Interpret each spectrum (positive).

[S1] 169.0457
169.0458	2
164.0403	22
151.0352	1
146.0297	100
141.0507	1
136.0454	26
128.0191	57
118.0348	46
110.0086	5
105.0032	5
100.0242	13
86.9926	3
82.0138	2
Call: Probably not a sample metabolite as such: magnesium adduct ion, MgC5H9N2O3+. It comes off at 0.6 min.

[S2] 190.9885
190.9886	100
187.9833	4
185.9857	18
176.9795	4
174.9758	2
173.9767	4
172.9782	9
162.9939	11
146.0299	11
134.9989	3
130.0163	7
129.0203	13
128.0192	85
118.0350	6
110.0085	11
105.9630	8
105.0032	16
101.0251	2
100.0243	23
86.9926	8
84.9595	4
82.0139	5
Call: Likely inorganic or metal-containing ion. A better scan would help confirm this. It comes off at 0.6 min.

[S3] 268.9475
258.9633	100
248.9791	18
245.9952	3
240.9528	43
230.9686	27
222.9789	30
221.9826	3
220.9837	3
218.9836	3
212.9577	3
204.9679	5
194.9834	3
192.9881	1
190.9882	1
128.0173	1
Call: Likely inorganic or metal-containing ion. It comes off at 0.6 min.

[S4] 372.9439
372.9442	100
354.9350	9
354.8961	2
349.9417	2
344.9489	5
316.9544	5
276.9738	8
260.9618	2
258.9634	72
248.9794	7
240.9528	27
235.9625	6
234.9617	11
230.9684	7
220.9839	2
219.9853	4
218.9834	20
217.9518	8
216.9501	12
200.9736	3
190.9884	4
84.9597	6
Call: Likely inorganic or metal-containing ion. It comes off at 0.6 min.

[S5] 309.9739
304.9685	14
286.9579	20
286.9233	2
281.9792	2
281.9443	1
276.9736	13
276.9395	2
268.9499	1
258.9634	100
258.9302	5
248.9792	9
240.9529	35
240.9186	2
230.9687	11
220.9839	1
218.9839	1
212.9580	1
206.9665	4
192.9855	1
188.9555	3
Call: Likely inorganic or metal-containing ion. It comes off at 0.6 min.

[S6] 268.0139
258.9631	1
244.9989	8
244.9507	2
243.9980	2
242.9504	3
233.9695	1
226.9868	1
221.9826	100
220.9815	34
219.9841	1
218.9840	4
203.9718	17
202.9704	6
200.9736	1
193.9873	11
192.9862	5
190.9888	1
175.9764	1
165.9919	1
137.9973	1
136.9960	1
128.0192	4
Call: Likely inorganic or metal-containing ion. It comes off at 0.6 min.

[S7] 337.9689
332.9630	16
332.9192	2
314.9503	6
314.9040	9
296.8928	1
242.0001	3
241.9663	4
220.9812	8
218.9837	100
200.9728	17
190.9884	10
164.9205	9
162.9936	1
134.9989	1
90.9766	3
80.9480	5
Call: Likely inorganic or metal-containing ion. It comes off at 0.6 min.

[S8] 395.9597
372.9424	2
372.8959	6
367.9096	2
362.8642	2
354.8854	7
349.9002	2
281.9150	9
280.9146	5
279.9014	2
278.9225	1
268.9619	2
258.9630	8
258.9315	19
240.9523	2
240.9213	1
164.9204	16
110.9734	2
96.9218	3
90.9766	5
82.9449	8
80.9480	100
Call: Likely inorganic or metal-containing ion. It comes off at 0.6 min.

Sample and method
Source given for the study: environmental samples
Mass spectrometer: Q Exactive
Sample: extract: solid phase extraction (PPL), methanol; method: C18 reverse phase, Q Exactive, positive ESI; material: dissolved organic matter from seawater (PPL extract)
Dataset: Lab ETNP 2017 and 2018
Accession: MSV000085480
